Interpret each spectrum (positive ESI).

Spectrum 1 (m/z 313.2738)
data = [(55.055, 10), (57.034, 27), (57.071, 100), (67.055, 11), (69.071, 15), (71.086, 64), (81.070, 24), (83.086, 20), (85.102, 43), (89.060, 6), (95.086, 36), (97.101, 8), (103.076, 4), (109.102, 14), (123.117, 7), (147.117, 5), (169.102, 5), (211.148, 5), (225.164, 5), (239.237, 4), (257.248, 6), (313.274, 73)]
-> Likely the lipid MG 16:0 (C19H38O4, [M+H-H2O]+). Elutes at 11.1 min.
Peak formulas, by exact mass: 55.055: C4H7+; 57.034: C3H5O+; 57.071: C4H9+; 67.055: C5H7+; 69.071: C5H9+; 71.086: C5H11+; 81.070: C6H9+; 83.086: C6H11+; 85.102: C6H13+; 95.086: C7H11+; 97.101: C7H13+; 109.102: C8H13+; 123.117: C9H15+; 147.117: C11H15+; 257.248: C16H33O2+; 313.274: precursor

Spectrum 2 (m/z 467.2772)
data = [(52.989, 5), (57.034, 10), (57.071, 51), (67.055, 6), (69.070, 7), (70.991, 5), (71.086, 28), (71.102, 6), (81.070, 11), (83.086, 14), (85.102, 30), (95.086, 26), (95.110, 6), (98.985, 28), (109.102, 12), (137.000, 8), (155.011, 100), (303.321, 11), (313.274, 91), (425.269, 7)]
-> Tentative composition C22H44O8P+. Elutes at 11.2 min.
Peak formulas, by exact mass: 57.034: C3H5O+; 57.071: C4H9+; 67.055: C5H7+; 69.070: C5H9+; 71.086: C5H11+; 81.070: C6H9+; 83.086: C6H11+; 85.102: C6H13+; 95.086: C7H11+; 98.985: H4O4P+; 109.102: C8H13+; 137.000: C3H6O4P+; 155.011: C3H8O5P+; 313.274: C19H37O3+; 425.269: C20H42O7P+

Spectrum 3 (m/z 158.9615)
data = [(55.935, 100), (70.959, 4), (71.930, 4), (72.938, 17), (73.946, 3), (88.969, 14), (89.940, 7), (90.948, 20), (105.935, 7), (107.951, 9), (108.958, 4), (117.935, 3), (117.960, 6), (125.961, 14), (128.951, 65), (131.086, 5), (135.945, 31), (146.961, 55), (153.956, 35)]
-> Likely inorganic or metal-containing ion. Elutes at 11.2 min.

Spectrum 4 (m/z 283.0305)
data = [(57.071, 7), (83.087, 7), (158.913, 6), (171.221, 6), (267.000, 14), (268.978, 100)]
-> Likely inorganic or metal-containing ion. This scan alone may not settle the call. Elutes at 11.2 min.

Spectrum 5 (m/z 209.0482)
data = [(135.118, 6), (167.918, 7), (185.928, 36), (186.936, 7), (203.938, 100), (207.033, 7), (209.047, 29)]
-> Likely inorganic or metal-containing ion. Elutes at 11.2 min.

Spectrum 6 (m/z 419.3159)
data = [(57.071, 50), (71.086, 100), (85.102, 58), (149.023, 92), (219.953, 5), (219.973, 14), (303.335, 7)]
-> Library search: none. No formula scored well. Low-mass fragments fit 85.102 C6H13+, 71.086 C5H11+. Elutes at 11.3 min.

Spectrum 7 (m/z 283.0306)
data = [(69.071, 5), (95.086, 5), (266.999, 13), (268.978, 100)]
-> Likely inorganic or metal-containing ion. This scan alone may not settle the call. Elutes at 11.3 min.

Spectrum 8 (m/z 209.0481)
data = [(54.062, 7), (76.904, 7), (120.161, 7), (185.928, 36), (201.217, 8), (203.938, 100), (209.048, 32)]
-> Likely inorganic or metal-containing ion. This scan alone may not settle the call. Elutes at 11.3 min.

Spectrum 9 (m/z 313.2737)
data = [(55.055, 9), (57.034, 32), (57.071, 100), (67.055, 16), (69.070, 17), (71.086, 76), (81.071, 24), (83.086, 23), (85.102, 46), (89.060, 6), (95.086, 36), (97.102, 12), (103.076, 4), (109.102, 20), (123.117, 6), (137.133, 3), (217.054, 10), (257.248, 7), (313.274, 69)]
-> Likely the lipid MG 16:0 (C19H38O4, [M+H-H2O]+). Elutes at 11.3 min.
Peak formulas, by exact mass: 55.055: C4H7+; 57.034: C3H5O+; 57.071: C4H9+; 67.055: C5H7+; 69.070: C5H9+; 71.086: C5H11+; 81.071: C6H9+; 83.086: C6H11+; 85.102: C6H13+; 95.086: C7H11+; 97.102: C7H13+; 109.102: C8H13+; 123.117: C9H15+; 257.248: C16H33O2+; 313.274: precursor

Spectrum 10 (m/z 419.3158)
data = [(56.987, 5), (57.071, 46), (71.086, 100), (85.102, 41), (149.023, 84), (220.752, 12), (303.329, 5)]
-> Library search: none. No formula scored well. Low-mass fragments fit 149.023 C8H5O3+, 85.102 C6H13+, 71.086 C5H11+. Often a marker: 149.023 (phthalate); isomers are possible. Elutes at 11.4 min.

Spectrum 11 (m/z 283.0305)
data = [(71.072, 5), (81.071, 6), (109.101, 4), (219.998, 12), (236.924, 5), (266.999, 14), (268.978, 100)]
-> Likely inorganic or metal-containing ion. This scan alone may not settle the call. Elutes at 11.4 min.

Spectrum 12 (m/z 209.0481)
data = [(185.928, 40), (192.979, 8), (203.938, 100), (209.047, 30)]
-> Likely inorganic or metal-containing ion. Elutes at 11.4 min.

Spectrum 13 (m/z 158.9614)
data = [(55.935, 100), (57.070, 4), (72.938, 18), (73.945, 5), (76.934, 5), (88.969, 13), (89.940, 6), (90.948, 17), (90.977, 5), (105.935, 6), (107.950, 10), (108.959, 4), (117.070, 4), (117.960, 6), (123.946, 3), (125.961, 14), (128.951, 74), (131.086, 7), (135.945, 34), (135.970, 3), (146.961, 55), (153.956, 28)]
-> Likely inorganic or metal-containing ion. Elutes at 11.4 min.

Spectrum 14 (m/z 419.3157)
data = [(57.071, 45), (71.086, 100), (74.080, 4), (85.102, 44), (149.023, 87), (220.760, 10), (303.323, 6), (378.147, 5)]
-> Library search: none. No formula scored well. Low-mass fragments fit 149.023 C8H5O3+, 85.102 C6H13+, 71.086 C5H11+. Often a marker: 149.023 (phthalate); isomers are possible. Elutes at 11.5 min.

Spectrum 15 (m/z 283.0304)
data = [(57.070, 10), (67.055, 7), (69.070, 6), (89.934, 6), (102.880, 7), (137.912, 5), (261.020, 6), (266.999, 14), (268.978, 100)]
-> Likely inorganic or metal-containing ion. This scan alone may not settle the call. Elutes at 11.5 min.

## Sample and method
MS platform: Q Exactive HF
Run type: blank
Method: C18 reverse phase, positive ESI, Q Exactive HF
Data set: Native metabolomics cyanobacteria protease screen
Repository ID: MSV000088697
